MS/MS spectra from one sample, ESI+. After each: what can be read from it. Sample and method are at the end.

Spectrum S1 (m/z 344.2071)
ABUNDANT (>40%):
100.076 [C5H10NO+]
LESS ABUNDANT (10-40%):
111.044 [C6H7O2+] / 118.087 [C5H12NO2+] / 163.112 [C11H15O+] / 181.123 [C11H17O2+] / 191.107 / 227.128 [C12H19O4+]
LOW ABUNDANCE (<10%):
67.055 [C5H7+] / 73.953 / 85.863 / 101.060 [C5H9O2+] / 101.079 / 107.085 / 109.102 [C8H13+] / 135.117 [C10H15+] / 145.102 [C11H13+] / 149.096 [C10H13O+] / 153.128 [C10H17O+] / 209.118 [C12H17O3+] / 277.002 / 307.075
C17H30NO6+; most likely C17H29NO6 as [M+H]+. No structure assigned. Confidence 0.73. RT 3.4 min.

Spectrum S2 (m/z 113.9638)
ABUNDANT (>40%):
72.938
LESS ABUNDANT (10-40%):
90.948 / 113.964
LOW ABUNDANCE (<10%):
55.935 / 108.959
Reads as iron adduct ion (FeC2H4NO+). Confidence 0.97. RT 3.4 min.

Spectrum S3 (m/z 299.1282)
ABUNDANT (>40%):
147.044 [C9H7O2+] / 253.087 [C16H13O3+] / 263.107 [C18H15O2+] / 281.117 [C18H17O3+]
LESS ABUNDANT (10-40%):
107.049 [C7H7O+ (piece *Cc1cccc(O)c1)] / 119.049 [C8H7O+] / 133.065 [C9H9O+] / 225.092 [C15H13O2+] / 235.113 [C17H15O+] / 239.107 [C16H15O2+] / 245.096 [C18H13O+] / 248.083 [C17H12O2+•] / 271.097 [C16H15O4+] / 299.129 [precursor]
LOW ABUNDANCE (<10%):
67.054 [C5H7+] / 81.070 [C6H9+] / 101.103 / 121.065 [C8H9O+] / 170.922 / 207.080 / 211.076 [C14H11O2+] / 237.092 [C16H13O2+] / 239.070 [C15H11O3+] / 257.081 [C15H13O4+] / 264.113 / 282.121
[M+H]+ of C18H18O4, probably Enterolactone, O=C1OCC(Cc2cccc(O)c2)C1Cc1cccc(O)c1. Confidence 0.74. RT 3.4 min.
Candidates for C18H18O4 [M+H]+, with the chance of each: Enterolactone, O=C1OCC(Cc2cccc(O)c2)C1Cc1cccc(O)c1 74%; other 26%

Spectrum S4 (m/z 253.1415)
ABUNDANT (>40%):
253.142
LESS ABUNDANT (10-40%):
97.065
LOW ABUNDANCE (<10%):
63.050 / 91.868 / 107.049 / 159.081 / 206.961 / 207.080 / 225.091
Low-mass fragments fit 97.065 C6H9O+. RT 3.3 min.

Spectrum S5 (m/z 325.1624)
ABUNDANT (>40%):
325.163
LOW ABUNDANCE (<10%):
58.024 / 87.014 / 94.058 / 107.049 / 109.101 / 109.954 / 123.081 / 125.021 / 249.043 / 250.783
Tentative composition C15H26NaO6+. A better scan would help confirm this. RT 3.4 min.

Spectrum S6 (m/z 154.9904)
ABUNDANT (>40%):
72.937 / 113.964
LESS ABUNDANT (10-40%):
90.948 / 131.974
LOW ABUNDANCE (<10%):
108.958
Likely inorganic or metal-containing ion. Confidence 0.80. RT 3.5 min.

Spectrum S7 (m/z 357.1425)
ABUNDANT (>40%):
325.116 [C16H18N2NaO4+]
LESS ABUNDANT (10-40%):
281.126 [C15H18N2NaO2+] / 357.143 [precursor]
LOW ABUNDANCE (<10%):
91.867 / 209.078 / 282.129 / 326.119
C17H22N2NaO5+; most likely C17H22N2O5 as [M+Na]+. No structure assigned. Confidence 0.80. RT 3.6 min.

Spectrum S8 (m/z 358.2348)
ABUNDANT (>40%):
358.234 [precursor]
LESS ABUNDANT (10-40%):
186.149 [C10H20NO2+] / 340.224 [C17H30N3O4+]
LOW ABUNDANCE (<10%):
87.044 [C4H7O2+] / 146.093 [C5H12N3O2+] / 168.138 [C10H18NO+] / 188.203 / 204.063 [C6H10N3O5+] / 235.801 / 326.206 / 340.064
Tentative composition C17H32N3O5+. A better scan would help confirm this. Confidence 0.79. RT 3.4 min.

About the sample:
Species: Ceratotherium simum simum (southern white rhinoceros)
Mass spectrometer: Q Exactive
Study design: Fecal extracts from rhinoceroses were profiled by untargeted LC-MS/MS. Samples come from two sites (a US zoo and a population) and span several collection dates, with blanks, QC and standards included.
Run details: material: feces; health: healthy; method: C18 reverse phase, positive ESI, Q Exactive; extract: methanol-water (1:1); setting: zoo; sex: female; latitude and longitude as deposited: 32.88 N, 117.23 W
Study: SD Zoo - Rhino fecal samples 2019
